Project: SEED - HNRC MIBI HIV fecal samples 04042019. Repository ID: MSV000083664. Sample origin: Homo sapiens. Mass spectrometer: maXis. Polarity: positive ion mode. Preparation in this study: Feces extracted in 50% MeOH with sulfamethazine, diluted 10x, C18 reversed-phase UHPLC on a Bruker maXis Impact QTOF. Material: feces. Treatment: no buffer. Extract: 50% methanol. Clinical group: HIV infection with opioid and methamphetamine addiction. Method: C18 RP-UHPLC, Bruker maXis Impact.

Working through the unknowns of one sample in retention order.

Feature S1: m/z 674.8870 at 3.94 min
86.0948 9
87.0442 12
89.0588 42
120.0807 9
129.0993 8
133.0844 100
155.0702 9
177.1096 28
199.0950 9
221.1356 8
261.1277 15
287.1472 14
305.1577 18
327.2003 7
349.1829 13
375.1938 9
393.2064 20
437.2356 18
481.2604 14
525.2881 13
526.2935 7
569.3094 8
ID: Low-mass fragments fit 120.0807 C8H10N+, 89.0588 C4H9O2+, 87.0442 C4H7O2+, 86.0948 C5H12N+.

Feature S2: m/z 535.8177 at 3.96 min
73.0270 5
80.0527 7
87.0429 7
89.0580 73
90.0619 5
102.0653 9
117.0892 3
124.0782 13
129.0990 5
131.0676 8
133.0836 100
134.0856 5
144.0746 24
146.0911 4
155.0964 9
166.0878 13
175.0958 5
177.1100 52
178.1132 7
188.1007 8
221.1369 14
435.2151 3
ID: Low-mass fragments fit 144.0746 C5H10N3O2+, 89.0580 C4H9O2+, 87.0429 C4H7O2+, 73.0270 C3H5O2+.

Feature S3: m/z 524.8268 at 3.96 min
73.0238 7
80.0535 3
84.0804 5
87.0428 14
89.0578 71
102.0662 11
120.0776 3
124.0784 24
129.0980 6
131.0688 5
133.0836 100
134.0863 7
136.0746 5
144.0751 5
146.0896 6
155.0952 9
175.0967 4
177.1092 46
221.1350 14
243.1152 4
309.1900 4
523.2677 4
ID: Low-mass fragments fit 146.0896 C5H12N3O2+, 89.0578 C4H9O2+, 87.0428 C4H7O2+, 84.0804 C5H10N+.

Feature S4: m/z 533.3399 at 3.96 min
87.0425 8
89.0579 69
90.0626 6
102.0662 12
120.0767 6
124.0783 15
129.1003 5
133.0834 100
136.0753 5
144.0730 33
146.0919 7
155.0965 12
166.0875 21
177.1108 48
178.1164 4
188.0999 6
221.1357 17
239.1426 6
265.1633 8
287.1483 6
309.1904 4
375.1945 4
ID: Low-mass fragments fit 136.0753 C8H10NO+, 89.0579 C4H9O2+, 87.0425 C4H7O2+.

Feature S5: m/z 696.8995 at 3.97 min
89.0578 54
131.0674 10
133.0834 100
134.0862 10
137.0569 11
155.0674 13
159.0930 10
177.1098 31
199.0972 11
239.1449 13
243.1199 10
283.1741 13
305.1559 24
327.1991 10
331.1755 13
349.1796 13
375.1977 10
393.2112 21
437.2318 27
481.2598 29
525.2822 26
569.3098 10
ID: Low-mass fragments fit 89.0578 C4H9O2+.

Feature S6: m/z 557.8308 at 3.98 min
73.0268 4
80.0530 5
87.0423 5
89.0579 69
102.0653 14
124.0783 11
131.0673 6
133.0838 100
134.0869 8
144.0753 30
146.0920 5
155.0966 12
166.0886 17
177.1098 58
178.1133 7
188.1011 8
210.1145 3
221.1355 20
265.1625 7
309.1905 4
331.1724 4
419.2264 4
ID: Low-mass fragments fit 89.0579 C4H9O2+, 87.0423 C4H7O2+.

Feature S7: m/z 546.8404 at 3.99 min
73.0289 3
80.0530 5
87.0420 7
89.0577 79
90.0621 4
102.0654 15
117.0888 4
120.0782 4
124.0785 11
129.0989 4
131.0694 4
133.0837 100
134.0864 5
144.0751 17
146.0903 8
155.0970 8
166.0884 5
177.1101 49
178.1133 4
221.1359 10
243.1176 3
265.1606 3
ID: Low-mass fragments fit 89.0577 C4H9O2+, 87.0420 C4H7O2+.

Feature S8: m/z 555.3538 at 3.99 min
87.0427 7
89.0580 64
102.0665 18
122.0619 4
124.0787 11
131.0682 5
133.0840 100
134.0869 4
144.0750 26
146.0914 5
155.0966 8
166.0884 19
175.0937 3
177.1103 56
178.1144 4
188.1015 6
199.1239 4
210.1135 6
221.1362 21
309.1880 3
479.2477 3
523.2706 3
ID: Low-mass fragments fit 89.0580 C4H9O2+, 87.0427 C4H7O2+.

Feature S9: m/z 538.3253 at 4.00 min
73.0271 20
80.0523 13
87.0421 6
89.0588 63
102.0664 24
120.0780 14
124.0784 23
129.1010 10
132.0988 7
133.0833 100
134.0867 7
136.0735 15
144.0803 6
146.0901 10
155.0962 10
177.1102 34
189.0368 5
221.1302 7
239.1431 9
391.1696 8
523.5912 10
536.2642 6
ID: Low-mass fragments fit 146.0901 C5H12N3O2+, 144.0803 C10H10N+, 89.0588 C4H9O2+, 87.0421 C4H7O2+, 73.0271 C3H5O2+.

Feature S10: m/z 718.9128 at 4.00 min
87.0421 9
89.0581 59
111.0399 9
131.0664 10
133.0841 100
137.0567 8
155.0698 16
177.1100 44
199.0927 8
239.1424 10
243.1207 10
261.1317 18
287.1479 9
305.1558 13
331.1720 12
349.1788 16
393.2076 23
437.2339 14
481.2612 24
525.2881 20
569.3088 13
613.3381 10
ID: Low-mass fragments fit 89.0581 C4H9O2+, 87.0421 C4H7O2+.

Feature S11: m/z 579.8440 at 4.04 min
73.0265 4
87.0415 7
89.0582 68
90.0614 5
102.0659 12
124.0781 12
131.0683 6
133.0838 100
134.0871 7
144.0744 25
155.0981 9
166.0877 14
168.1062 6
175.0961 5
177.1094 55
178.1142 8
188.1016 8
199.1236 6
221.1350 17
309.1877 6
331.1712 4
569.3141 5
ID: Low-mass fragments fit 144.0744 C5H10N3O2+, 89.0582 C4H9O2+.

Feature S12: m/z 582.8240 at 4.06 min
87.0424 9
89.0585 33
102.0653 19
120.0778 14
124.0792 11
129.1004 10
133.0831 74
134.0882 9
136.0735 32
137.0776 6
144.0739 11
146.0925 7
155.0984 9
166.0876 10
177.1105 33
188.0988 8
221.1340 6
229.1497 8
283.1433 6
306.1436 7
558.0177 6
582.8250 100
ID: Low-mass fragments fit 89.0585 C4H9O2+, 87.0424 C4H7O2+.

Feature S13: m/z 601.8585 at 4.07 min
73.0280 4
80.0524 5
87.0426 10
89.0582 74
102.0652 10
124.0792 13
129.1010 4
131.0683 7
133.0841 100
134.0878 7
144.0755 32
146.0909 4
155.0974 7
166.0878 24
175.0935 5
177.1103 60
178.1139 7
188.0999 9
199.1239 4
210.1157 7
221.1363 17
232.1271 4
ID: Low-mass fragments fit 89.0582 C4H9O2+, 87.0426 C4H7O2+.

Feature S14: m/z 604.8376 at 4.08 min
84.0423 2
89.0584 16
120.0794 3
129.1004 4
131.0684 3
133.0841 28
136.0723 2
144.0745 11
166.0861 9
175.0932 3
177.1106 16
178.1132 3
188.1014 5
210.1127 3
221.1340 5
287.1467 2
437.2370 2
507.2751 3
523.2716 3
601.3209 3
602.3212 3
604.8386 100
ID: Low-mass fragments fit 144.0745 C5H10N3O2+, 120.0794 C8H10N+, 89.0584 C4H9O2+.

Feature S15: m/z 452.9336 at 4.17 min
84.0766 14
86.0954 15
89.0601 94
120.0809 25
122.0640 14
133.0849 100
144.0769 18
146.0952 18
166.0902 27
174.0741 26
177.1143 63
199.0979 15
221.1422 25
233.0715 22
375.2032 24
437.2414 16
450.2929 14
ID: Low-mass fragments fit 146.0952 C10H12N+, 89.0601 C4H9O2+, 86.0954 C5H12N+.
